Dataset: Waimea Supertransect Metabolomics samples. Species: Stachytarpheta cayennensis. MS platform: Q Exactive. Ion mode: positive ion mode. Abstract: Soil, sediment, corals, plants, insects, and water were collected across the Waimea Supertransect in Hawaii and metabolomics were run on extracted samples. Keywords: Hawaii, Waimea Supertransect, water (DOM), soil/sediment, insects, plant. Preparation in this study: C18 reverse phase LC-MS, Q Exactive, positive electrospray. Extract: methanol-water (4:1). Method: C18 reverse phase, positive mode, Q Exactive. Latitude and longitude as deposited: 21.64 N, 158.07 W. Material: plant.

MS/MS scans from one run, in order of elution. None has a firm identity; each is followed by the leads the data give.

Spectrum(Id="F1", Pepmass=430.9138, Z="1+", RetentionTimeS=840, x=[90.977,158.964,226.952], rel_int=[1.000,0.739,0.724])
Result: Likely inorganic or metal-containing ion. Estimated probability 0.80.

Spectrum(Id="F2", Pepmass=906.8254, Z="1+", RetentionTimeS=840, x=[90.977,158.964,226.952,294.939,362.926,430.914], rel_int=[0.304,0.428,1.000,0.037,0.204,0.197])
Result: Likely salt cluster ion: C13H13O26Na14+. This scan alone may not settle the call. Estimated probability 0.88.

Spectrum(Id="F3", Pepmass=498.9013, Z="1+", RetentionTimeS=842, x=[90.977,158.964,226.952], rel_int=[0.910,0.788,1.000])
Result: Likely salt cluster ion: C7H3O10F6Na6+. Estimated probability 0.96.

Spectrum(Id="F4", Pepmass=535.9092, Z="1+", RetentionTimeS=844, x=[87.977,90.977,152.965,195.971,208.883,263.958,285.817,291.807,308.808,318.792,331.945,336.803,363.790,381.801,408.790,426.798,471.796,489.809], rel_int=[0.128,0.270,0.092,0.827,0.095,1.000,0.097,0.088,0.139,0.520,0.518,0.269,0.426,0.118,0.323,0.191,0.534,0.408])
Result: Likely inorganic or metal-containing ion. Estimated probability 0.80.

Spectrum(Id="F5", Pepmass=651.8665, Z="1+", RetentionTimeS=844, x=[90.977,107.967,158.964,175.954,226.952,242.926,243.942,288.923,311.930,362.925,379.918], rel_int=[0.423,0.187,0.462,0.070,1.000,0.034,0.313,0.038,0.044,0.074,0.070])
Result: Likely inorganic or metal-containing ion. Estimated probability 0.80.

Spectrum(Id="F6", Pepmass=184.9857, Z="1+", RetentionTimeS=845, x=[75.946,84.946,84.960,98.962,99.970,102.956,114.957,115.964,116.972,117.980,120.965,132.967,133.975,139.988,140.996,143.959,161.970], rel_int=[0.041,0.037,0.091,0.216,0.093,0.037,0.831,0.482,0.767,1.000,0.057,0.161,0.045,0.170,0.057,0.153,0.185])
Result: Likely inorganic or metal-containing ion. Estimated probability 0.80.

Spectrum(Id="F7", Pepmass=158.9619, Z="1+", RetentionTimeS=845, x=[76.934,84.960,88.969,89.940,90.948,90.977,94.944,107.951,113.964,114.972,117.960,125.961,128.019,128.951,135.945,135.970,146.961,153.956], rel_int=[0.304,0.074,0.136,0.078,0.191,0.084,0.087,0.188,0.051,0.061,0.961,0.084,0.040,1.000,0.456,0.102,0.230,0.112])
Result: Likely inorganic or metal-containing ion. Estimated probability 0.80.

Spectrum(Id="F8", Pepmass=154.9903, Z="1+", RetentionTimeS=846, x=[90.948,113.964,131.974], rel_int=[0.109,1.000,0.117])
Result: Likely inorganic or metal-containing ion. Estimated probability 0.65.
